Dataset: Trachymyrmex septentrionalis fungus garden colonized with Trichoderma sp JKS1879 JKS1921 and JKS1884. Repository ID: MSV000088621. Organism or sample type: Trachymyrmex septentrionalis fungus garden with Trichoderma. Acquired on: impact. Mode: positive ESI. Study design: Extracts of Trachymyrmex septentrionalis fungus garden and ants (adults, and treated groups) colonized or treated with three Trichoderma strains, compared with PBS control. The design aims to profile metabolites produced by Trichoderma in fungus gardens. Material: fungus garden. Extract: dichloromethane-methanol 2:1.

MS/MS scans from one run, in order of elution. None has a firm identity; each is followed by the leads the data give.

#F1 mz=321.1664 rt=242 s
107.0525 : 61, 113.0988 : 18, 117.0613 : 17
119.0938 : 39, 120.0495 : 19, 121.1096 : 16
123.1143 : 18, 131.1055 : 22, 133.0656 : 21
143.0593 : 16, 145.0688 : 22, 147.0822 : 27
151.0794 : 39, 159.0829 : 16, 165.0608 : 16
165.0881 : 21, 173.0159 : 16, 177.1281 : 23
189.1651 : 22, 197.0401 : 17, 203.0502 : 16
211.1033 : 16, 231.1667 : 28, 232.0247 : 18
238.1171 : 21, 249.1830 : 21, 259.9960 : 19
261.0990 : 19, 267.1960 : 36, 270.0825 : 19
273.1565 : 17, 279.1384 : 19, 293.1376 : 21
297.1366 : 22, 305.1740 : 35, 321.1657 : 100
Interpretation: Tentative formulas, best first: C14H29N2O2S2+ 0.11. Precursor loses C2H4 to 293.1376.

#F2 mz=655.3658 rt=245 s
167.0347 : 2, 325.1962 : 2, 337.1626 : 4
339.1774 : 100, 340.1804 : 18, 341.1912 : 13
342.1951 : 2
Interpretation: Tentative formulas, best first: C32H56NaO12+ 0.28.

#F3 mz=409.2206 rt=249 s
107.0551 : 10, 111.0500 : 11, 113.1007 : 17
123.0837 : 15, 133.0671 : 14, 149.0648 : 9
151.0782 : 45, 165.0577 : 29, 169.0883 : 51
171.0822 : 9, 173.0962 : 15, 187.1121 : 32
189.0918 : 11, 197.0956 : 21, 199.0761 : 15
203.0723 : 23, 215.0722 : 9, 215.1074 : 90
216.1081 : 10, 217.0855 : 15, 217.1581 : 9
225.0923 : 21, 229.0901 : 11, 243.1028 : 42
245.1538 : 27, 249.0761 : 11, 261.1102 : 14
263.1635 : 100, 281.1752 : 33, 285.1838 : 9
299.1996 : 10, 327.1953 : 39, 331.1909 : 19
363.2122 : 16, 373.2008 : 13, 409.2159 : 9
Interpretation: Likely formula C22H32O7 ([M+H]+, ion C22H33O7+).

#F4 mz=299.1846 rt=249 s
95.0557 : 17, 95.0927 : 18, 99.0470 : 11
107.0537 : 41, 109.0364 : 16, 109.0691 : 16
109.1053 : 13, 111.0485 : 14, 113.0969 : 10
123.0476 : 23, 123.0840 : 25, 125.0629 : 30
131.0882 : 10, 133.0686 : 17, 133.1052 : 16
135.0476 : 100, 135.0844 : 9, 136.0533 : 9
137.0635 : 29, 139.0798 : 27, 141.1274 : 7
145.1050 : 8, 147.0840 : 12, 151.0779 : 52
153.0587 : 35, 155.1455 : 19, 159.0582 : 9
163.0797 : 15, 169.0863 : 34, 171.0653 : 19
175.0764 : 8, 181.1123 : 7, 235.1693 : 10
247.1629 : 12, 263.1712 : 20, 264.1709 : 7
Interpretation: Best ion formula, uncertain: C16H27O5+. Much of the strong signal is not assigned to this ion.

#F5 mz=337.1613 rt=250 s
95.0924 : 4, 97.0718 : 3, 107.0908 : 6
119.0899 : 6, 126.0619 : 5, 135.0842 : 3
135.1218 : 5, 139.0817 : 3, 147.0483 : 3
149.0183 : 5, 160.0976 : 3, 161.1323 : 3
163.0403 : 3, 165.0560 : 5 "C9H9O3+", 167.0341 : 100 "C8H7O4+"
168.0367 : 12, 169.1001 : 4, 185.0436 : 4
187.1152 : 3, 191.0651 : 3, 194.0906 : 4
195.1238 : 3, 205.9915 : 3, 219.1425 : 3
229.0743 : 3, 237.0919 : 3, 239.0754 : 4
245.1529 : 3, 265.1313 : 3, 267.1559 : 5
269.1119 : 3, 293.1272 : 4, 293.1731 : 8 "C15H26NaO4+"
299.1602 : 3, 321.1648 : 24, 337.1581 : 27
Interpretation: Best ion formula, uncertain: C16H26NaO6+.

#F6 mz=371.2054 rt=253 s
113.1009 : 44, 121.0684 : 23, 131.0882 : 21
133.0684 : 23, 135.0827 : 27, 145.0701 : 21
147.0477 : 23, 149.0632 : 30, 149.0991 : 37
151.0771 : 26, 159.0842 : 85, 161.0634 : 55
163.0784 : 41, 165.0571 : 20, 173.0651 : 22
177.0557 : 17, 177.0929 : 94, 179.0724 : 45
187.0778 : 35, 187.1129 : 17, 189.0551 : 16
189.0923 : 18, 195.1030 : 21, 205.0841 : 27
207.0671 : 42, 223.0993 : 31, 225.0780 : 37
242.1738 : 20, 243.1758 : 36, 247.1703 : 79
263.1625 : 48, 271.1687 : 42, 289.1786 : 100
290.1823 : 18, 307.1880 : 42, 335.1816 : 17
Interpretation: Likely formula C19H30O7 ([M+H]+, ion C19H31O7+).

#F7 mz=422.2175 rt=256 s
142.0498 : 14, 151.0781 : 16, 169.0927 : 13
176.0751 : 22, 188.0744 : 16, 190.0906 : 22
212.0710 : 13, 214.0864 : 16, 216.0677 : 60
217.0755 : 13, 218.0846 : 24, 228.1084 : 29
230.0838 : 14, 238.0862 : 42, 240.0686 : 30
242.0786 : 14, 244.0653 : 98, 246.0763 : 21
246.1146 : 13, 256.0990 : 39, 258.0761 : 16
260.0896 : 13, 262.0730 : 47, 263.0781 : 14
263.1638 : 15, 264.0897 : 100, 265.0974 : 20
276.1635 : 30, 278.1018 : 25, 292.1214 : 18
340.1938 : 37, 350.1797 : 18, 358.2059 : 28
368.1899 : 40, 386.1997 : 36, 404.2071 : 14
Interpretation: Precursor loses 2 H2O to 386.1997, 3 H2O to 368.1899, CH2O2 + H2O to 358.2059, C6H10O4 to 276.1635.

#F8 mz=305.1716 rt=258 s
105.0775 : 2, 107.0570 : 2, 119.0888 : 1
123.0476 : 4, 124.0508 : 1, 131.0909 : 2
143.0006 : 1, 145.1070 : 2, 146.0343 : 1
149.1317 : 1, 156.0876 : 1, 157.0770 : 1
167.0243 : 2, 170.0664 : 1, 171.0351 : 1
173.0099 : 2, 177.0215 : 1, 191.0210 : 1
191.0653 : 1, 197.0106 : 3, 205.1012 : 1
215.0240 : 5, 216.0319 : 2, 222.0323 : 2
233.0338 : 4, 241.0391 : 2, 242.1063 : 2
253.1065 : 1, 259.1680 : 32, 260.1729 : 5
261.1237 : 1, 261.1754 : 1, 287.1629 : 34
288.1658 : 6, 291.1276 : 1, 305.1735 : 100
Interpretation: Tentative formulas, best first: C13H25N2O6+ 0.31. Precursor loses H2O to 287.1629, CH2O2 to 259.1680.

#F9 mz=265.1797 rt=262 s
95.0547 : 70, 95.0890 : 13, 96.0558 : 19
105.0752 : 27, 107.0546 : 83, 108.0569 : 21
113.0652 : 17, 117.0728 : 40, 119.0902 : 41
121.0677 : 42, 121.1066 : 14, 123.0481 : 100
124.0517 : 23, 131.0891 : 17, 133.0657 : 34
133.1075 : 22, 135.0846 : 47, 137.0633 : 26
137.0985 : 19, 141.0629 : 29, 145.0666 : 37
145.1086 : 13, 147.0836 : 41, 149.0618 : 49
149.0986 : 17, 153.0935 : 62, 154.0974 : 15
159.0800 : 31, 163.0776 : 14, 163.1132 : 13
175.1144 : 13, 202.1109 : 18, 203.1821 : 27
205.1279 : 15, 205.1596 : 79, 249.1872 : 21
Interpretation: Likely formula C16H24O3 ([M+H]+, ion C16H25O3+). Much of the strong signal is not assigned to this ion.

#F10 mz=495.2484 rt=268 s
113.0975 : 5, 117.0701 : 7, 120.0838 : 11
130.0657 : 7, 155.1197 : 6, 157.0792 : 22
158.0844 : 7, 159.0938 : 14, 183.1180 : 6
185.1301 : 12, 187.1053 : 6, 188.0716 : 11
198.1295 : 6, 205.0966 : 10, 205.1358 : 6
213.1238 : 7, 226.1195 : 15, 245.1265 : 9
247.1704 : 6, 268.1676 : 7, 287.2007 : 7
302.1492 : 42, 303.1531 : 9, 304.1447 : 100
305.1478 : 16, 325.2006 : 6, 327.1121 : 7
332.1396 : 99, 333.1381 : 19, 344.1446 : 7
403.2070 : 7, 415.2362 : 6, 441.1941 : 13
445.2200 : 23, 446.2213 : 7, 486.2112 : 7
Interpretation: By mass alone: 155.1197 C8H15N2O+, 130.0657 C9H8N+, 117.0701 C9H9+, 113.0975 C7H13O+.

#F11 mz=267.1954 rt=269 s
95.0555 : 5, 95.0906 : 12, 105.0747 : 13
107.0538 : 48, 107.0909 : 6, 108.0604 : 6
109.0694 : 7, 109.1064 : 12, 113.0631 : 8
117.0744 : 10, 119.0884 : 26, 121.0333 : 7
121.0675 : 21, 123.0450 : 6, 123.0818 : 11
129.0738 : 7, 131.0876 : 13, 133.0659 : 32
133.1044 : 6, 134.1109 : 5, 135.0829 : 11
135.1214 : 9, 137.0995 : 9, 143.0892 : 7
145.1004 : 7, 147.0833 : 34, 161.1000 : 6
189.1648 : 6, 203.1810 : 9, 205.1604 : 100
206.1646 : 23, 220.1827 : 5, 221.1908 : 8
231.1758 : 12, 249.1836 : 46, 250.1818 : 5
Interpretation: Composition C16H27O3+; not identified further.

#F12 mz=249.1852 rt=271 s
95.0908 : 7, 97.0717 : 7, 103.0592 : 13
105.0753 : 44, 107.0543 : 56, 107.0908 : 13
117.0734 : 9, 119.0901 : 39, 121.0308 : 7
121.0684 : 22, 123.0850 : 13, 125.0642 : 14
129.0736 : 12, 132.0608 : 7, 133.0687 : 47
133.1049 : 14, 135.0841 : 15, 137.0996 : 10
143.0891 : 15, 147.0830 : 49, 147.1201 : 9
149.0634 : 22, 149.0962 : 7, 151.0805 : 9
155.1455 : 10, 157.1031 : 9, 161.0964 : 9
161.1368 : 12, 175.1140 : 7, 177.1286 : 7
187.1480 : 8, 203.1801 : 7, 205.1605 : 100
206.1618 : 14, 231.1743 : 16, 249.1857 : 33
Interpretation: Best ion formula, uncertain: C16H25O2+. Much of the strong signal is not assigned to this ion.

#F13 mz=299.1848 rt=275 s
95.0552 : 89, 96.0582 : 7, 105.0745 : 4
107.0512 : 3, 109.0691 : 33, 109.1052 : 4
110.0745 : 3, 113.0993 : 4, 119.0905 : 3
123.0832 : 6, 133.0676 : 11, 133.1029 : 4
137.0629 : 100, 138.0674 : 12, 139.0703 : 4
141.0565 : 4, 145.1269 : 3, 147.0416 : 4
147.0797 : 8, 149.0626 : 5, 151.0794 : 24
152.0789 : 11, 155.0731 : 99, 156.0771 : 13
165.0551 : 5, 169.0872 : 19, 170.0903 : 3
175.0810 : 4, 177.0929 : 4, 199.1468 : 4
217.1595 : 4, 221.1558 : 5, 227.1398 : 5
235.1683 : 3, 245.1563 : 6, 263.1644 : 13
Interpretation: Likely formula C16H26O5 ([M+H]+, ion C16H27O5+). Much of the strong signal is not assigned to this ion.

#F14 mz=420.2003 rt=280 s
102.0989 : 4, 121.0327 : 4, 123.0883 : 5
133.1071 : 4, 138.0601 : 7, 140.0733 : 4
148.0801 : 4, 189.1641 : 4, 197.1323 : 4 "C15H17+"
199.1508 : 5 "C15H19+", 200.1575 : 3, 203.0724 : 4 "C12H11O3+"
211.1506 : 4, 216.0638 : 3, 226.0868 : 4 "C14H12NO2+"
229.0870 : 3, 229.1095 : 3, 232.0598 : 100 "C9H12O7+•"
233.0598 : 11, 240.0695 : 4, 242.0835 : 3
243.1414 : 3, 245.0800 : 4, 245.1545 : 5 "C16H21O2+"
253.0396 : 3, 270.0572 : 3, 272.0859 : 4
273.1330 : 3, 307.1824 : 5, 311.1581 : 5
354.1745 : 3, 357.2037 : 4, 372.1807 : 66 "C21H26NO5+"
373.1828 : 15, 402.2146 : 4, 418.2064 : 6
Interpretation: Likely formula C22H29NO7 ([M+H]+, ion C22H30NO7+). A better scan would help confirm this.

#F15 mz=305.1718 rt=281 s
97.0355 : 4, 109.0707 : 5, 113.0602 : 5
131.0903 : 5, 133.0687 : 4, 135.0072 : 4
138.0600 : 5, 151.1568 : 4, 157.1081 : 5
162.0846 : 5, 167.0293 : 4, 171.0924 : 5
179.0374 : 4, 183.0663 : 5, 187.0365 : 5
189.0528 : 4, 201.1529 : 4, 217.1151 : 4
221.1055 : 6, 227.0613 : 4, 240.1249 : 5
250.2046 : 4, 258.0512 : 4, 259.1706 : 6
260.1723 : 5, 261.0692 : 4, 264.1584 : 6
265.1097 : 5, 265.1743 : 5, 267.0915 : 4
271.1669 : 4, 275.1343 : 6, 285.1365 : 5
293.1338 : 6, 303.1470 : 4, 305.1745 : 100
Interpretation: Composition C16H26NaO4+; not identified further. This ion alone may not settle the call.

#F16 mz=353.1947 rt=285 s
113.1013 : 26, 121.0689 : 16, 131.0524 : 17
133.0684 : 25, 135.0824 : 18 "C9H11O+", 137.0620 : 15
145.0608 : 12, 147.0457 : 35 "C9H7O2+", 149.0595 : 14 "C9H9O2+"
149.1017 : 16, 155.1449 : 44 "C10H19O+", 157.0512 : 11 "C7H9O4+"
159.0827 : 13, 161.0624 : 72, 162.0658 : 14
165.0606 : 33, 165.0896 : 13, 167.0745 : 14
173.0605 : 19 "C11H9O2+", 177.0928 : 56 "C11H13O2+", 179.0724 : 23 "C10H11O3+"
191.0727 : 37 "C11H11O3+", 195.0675 : 24 "C10H11O4+", 195.1025 : 59 "C11H15O3+"
202.1072 : 14, 205.0941 : 17, 217.1588 : 16 "C15H21O+"
223.0991 : 100 "C12H15O4+", 224.0988 : 16, 271.1710 : 17 "C18H23O2+"
272.1712 : 14, 279.1976 : 13 "C17H27O3+", 280.1967 : 11
289.1789 : 38, 307.1866 : 16, 335.1835 : 14
Interpretation: Likely formula C19H28O6 ([M+H]+, ion C19H29O6+).
